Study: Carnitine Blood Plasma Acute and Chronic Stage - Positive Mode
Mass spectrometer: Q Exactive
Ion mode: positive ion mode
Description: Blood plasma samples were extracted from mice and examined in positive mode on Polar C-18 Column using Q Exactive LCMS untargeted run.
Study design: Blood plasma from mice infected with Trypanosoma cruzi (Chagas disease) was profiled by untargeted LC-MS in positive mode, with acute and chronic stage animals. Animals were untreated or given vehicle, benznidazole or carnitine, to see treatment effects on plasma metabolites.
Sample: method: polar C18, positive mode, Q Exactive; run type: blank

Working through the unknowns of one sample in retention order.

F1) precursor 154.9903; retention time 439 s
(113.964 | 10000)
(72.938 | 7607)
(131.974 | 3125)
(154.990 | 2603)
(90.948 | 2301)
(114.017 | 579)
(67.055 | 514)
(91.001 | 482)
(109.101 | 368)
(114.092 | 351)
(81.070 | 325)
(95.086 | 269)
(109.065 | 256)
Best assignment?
Likely inorganic or metal-containing ion. Estimated probability 0.80.

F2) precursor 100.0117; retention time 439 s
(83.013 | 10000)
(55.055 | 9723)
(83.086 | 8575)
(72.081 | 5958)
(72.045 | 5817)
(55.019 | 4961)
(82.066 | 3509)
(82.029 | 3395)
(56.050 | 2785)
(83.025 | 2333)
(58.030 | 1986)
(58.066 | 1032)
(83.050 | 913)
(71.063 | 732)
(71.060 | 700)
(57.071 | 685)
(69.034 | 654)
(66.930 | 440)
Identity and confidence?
Not annotated.

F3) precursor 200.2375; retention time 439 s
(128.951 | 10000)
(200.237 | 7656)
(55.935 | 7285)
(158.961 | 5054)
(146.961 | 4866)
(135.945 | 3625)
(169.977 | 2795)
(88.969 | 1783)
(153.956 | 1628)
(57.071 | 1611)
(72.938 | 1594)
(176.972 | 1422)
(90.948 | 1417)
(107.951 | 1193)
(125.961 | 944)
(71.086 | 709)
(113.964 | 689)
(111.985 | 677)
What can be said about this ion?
Tentative composition C13H30N+. The call may need more than this one scan. Much of the strong signal is not assigned to this ion.

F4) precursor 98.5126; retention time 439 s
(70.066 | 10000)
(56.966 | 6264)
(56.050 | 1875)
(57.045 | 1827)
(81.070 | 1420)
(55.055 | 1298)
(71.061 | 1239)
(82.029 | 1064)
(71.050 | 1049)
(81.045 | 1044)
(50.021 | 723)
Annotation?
Unassigned.

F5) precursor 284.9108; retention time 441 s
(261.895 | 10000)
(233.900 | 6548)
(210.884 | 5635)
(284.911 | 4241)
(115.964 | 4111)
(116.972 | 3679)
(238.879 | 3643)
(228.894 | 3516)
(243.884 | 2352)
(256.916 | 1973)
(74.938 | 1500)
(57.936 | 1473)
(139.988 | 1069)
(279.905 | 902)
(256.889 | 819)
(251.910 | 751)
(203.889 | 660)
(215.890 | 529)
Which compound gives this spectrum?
Likely inorganic or metal-containing ion. Estimated probability 0.80.

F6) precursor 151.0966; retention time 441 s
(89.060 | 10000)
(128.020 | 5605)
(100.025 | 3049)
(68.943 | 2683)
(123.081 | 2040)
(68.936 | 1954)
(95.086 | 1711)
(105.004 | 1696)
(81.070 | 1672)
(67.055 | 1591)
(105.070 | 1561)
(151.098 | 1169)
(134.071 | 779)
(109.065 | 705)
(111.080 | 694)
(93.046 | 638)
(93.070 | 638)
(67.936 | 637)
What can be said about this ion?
[M+H]+ of C6H14O4, probably Triethylene glycol, OCCOCCOCCO.

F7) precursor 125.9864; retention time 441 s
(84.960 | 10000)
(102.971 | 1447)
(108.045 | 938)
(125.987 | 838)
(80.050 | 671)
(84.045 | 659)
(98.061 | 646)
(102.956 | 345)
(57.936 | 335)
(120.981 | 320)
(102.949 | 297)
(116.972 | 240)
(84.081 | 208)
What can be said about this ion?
Reads as calcium adduct ion (CaC3H4NO2+). Estimated probability 0.65.

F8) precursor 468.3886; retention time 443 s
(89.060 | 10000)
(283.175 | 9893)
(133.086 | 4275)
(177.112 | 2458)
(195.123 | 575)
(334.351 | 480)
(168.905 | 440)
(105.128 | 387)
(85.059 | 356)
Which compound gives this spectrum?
Ion C24H54NO7+, likely [M+NH4]+ of C24H50O7; structure open. Class: Organooxygen compounds. Estimated probability 0.83.
Possible structures for C24H50O7 [M+NH4]+ (probability): Hexaethylene glycol monododecyl ether, CCCCCCCCCCCCOCCOCCOCCOCCOCCOCCO: 0.38; CCCCCCCCCCC(C)OCCOCCOCCOCCOCCOCCO (in silico): 0.05; other: 0.57
Peaks: 283.175 C12H27O7+; 195.123 C8H19O5+

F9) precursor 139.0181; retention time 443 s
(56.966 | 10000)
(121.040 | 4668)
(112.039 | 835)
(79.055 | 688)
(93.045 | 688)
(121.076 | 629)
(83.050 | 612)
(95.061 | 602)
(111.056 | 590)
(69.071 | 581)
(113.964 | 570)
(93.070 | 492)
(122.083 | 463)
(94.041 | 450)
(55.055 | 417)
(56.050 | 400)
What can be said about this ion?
Reads as calcium adduct ion (CaC4H7N2O+). This scan alone may not settle the call. Estimated probability 0.90.

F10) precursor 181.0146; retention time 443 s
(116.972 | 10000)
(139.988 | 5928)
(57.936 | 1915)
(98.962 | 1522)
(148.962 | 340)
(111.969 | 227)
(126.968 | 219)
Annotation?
Likely inorganic or metal-containing ion. Estimated probability 0.80.

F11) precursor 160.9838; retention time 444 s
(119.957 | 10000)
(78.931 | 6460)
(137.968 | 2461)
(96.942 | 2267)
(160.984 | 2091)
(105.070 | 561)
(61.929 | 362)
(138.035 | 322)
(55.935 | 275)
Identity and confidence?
Likely inorganic or metal-containing ion. Estimated probability 0.80.

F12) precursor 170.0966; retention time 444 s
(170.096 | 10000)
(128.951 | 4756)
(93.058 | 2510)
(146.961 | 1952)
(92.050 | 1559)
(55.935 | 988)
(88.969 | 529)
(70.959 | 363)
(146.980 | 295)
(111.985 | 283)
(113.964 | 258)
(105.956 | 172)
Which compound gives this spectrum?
Ion formula C12H12N+; adduct and structure open.

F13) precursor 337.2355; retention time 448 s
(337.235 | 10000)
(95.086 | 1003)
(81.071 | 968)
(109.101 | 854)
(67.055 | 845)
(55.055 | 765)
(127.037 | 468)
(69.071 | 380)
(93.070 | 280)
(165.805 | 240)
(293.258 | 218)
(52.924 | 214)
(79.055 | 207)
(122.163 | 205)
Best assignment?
Ion C18H34NaO4+, likely [M+Na]+ of C18H34O4; structure open. This scan alone may not settle the call. Estimated probability 0.74.
Peaks: 337.235 precursor; 127.037 C4H8NaO3+; 109.101 C8H13+; 95.086 C7H11+; 93.070 C7H9+; 81.071 C6H9+; 79.055 C6H7+; 69.071 C5H9+; 67.055 C5H7+; 55.055 C4H7+

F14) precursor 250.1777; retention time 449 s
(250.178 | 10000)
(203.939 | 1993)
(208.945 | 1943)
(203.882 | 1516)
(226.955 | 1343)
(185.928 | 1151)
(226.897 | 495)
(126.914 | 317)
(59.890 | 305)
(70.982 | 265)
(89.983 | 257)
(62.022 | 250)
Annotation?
Likely inorganic or metal-containing ion. Estimated probability 0.80.

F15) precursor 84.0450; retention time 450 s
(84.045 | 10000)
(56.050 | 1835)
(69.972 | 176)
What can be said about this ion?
Ion C4H6NO+, likely [M+H]+ of C4H5NO; structure open. This scan alone may not settle the call. Estimated probability 0.75.
Peaks: 84.045 precursor; 56.050 C3H6N+ loss of CO

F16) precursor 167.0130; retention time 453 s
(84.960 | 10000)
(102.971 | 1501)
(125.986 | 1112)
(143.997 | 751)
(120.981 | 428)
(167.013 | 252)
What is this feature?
Likely inorganic or metal-containing ion. Estimated probability 0.80.

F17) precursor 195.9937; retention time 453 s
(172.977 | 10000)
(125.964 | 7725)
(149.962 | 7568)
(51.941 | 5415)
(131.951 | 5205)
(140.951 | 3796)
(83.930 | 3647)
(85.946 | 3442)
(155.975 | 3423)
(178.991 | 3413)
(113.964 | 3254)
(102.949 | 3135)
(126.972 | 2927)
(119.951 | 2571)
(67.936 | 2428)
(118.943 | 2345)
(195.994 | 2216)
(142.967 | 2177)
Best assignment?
Likely inorganic or metal-containing ion. Estimated probability 0.80.

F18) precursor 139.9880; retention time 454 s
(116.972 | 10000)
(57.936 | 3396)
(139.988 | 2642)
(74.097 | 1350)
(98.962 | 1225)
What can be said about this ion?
Likely inorganic or metal-containing ion. This scan alone may not settle the call. Estimated probability 0.77.

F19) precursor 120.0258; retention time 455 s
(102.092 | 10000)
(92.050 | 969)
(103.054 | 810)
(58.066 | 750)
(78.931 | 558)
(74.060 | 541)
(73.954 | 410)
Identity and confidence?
Not annotated.

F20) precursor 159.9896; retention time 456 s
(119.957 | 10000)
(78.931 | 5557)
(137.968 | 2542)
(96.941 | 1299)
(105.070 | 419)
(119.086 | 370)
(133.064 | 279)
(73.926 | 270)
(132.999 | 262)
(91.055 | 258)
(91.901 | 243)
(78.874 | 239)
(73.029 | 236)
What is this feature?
Likely inorganic or metal-containing ion. Estimated probability 0.80.

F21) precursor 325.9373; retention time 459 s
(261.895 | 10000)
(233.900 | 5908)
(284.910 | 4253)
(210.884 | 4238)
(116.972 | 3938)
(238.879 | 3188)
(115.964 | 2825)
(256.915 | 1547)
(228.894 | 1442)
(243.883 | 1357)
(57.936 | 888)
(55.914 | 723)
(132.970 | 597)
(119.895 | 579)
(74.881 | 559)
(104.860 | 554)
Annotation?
Likely inorganic or metal-containing ion. Estimated probability 0.80.

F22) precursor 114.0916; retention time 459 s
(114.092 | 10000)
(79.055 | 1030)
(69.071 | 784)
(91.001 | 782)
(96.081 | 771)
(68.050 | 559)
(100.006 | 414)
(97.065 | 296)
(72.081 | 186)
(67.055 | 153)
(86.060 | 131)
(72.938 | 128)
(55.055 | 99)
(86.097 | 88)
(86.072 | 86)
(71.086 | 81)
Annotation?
Ion C6H12NO+, likely [M+H]+ of C6H11NO; structure open. Estimated probability 0.74.
Possible structures (probability): Caprolactam, OC1=NCCCCC1 as [M+H]+: 0.12; Aminocaproic acid, NCCCCCC(=O)O as [M+H-H2O]+: 0.04; Leucine, CC(C)CC(N)C(=O)O as [M+H-H2O]+: 0.04; 3-iminohexan-2-one, CCCC(=N)C(C)=O as [M+H]+: 0.03; other: 0.77
Peaks: 114.092 precursor; 97.065 C6H9O+ loss of NH3; 96.081 C6H10N+ loss of H2O; 86.097 C5H12N+ loss of CO; 86.060 C4H8NO+ loss of C2H4; 79.055 C6H7+ loss of H2O + NH3; 72.081 C4H10N+ loss of C2H2O; 71.086 C5H11+ loss of HNCO; 69.071 C5H9+ loss of CH3NO; 68.050 C4H6N+ loss of C2H6O; 67.055 C5H7+ loss of CH5NO; 55.055 C4H7+ loss of C2H5NO

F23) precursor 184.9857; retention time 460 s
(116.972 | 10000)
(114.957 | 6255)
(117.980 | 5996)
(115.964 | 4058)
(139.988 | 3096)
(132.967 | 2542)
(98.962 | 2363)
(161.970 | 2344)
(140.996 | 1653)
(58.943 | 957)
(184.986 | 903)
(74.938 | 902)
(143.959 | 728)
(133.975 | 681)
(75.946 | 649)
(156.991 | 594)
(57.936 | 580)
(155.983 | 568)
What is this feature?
Likely inorganic or metal-containing ion. Estimated probability 0.80.

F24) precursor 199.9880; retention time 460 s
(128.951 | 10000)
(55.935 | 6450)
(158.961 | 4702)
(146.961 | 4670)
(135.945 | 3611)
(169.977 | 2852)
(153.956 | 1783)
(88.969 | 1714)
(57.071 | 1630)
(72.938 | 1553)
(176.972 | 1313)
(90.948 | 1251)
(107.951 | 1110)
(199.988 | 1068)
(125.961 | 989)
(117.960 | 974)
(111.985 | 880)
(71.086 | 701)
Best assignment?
Likely inorganic or metal-containing ion. Estimated probability 0.80.

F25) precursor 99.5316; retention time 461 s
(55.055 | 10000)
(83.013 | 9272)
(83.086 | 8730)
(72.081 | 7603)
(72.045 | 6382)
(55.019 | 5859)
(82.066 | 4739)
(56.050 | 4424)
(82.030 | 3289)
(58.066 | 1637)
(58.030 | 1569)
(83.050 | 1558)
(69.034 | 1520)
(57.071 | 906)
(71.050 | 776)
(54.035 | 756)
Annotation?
Not annotated.
